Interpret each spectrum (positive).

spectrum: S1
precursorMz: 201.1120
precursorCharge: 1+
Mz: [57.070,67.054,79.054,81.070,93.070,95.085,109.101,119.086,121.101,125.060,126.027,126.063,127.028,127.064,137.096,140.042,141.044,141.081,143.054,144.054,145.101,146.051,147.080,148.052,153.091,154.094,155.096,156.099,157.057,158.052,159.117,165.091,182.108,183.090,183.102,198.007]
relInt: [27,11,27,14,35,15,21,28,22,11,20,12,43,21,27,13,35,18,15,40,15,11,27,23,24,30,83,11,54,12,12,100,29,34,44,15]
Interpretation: Likely formula C10H16O4 ([M+H]+, ion C10H17O4+). It comes off at 3.9 min.

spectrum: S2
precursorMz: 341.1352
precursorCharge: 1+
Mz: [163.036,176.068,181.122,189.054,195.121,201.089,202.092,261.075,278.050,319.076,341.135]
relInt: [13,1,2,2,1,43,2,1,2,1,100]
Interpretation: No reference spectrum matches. Formula: undetermined. It comes off at 3.9 min.

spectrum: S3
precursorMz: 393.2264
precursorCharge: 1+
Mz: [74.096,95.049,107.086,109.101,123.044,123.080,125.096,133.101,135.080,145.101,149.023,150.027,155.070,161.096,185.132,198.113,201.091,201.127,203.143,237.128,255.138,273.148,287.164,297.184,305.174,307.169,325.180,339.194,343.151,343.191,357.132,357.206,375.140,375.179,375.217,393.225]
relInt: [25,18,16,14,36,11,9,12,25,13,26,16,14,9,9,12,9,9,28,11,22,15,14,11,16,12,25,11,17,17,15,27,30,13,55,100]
ann: [null,"C6H7O+","C8H11+","C8H13+","C7H7O2+","C8H11O+","C8H13O+","C10H13+","C9H11O+","C11H13+","C8H5O3+",null,"C8H11O3+","C11H13O+","C14H17+",null,"C13H13O2+ (loss of C9H20O4)","C14H17O+ (loss of C8H16O5)","C14H19O+ (loss of C8H14O5)",null,null,"C17H21O3+ (loss of C5H12O3)","C18H23O3+ (loss of C4H10O3)","C20H25O2+ (loss of C2H8O4)","C18H25O4+ (loss of C4H8O2)","C21H23O2+ (loss of CH10O4)","C21H25O3+ (loss of CH8O3)",null,null,"C21H27O4+ (loss of CH6O2)",null,"C22H29O4+ (loss of 2 H2O)",null,null,"C22H31O5+ (loss of H2O)","C22H33O6+ (precursor)"]
Interpretation: Likely formula C22H32O6 ([M+H]+, ion C22H33O6+). It comes off at 4.0 min.

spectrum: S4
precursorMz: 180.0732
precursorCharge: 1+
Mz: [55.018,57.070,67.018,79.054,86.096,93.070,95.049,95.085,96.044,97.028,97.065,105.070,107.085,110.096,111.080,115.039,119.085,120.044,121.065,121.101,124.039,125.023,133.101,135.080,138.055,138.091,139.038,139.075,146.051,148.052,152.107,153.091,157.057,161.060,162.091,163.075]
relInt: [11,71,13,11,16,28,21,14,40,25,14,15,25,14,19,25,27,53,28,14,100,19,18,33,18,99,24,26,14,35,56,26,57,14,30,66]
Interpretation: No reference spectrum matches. Formula: undetermined. Small ions: 119.085 C9H11+, 107.085 C8H11+, 105.070 C8H9+, 97.028 C5H5O2+, 96.044 C5H6NO+, 67.018 C4H3O+, 57.070 C4H9+, 55.018 C3H3O+. It comes off at 4.0 min.

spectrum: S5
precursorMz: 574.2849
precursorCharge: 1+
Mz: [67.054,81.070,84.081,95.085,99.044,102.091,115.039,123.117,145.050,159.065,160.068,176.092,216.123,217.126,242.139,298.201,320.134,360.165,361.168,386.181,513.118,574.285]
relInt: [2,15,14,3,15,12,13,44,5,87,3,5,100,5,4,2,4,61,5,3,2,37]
ann: [null,"C6H9+","C5H10N+",null,"C5H7O2+","C5H12NO+","C5H7O3+","C9H15+","C6H9O4+","C7H11O4+",null,"C7H14NO4+","C10H18NO4+",null,"C12H20NO4+",null,null,"C16H26NO8+",null,null,null,"C27H44NO12+ (precursor)"]
Interpretation: Tentative composition C27H44NO12+. It comes off at 4.0 min.

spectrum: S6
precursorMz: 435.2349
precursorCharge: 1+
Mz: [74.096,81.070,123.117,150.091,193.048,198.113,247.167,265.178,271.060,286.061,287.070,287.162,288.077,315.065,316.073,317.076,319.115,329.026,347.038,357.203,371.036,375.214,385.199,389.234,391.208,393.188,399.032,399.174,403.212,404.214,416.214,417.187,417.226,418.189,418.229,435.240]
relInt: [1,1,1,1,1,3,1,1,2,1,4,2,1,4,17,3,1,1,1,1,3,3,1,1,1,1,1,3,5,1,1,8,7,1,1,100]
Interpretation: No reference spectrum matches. Formula: undetermined. Mass differences fit C2H4O2 to 375.214. Small ions: 74.096 C4H12N+. It comes off at 4.0 min.

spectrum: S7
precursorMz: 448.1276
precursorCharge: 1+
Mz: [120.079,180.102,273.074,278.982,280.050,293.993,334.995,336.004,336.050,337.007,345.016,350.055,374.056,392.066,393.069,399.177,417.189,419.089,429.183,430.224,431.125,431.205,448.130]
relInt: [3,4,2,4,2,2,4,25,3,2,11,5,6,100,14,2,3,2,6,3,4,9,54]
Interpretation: Likely metal adduct ion. It comes off at 4.0 min.

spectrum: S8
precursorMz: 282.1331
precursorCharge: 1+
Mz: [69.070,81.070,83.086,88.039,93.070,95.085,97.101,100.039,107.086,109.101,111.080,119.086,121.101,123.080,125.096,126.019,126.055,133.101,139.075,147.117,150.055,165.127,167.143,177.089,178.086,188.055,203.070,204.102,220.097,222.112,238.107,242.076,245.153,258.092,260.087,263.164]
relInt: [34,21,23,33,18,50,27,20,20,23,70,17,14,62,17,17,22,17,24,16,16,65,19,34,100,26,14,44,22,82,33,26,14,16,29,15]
ann: ["C5H9+","C6H9+","C6H11+ (loss of C8H9NO5)","C3H6NO2+ (loss of C11H14O3)","C7H9+ (loss of C7H11NO5)","C7H11+ (loss of C7H9NO5)","C7H13+ (loss of C7H7NO5)","C4H6NO2+ (loss of C10H14O3)","C8H11+ (loss of C6H9NO5)","C8H13+ (loss of C6H7NO5)","C7H11O+ (loss of C7H9NO4)","C9H11+ (loss of C5H9NO5)",null,"C8H11O+ (loss of C6H9NO4)","C8H13O+ (loss of C6H7NO4)","C5H4NO3+ (loss of C9H16O2)","C6H8NO2+ (loss of C8H12O3)","C10H13+ (loss of C4H7NO5)","C8H11O2+ (loss of C6H9NO3)","C11H15+ (loss of C3H5NO5)","C8H8NO2+ (loss of C6H12O3)","C11H17O+ (loss of C3H3NO4)","C11H19O+ (loss of C3HNO4)",null,"C10H12NO2+ (loss of C4H8O3)","C7H10NO5+ (loss of C7H10)","C12H11O3+ (loss of C2H9NO2)","C12H14NO2+ (loss of C2H6O3)","C12H14NO3+ (loss of C2H6O2)","C12H16NO3+ (loss of C2H4O2)","C12H16NO4+ (loss of C2H4O)",null,null,null,null,null]
Interpretation: Likely formula C14H19NO5 ([M+H]+, ion C14H20NO5+). It comes off at 4.0 min.

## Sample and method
Organism or sample type: Alternaria
Instrument: Q Exactive
Preparation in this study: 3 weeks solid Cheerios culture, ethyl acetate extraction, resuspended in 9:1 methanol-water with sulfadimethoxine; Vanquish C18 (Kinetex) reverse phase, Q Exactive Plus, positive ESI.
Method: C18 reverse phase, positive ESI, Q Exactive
Extract: ethyl acetate
Material: fungal culture extract
Time: 3 weeks
Project: Chemical and Genetic Fungal Diversity
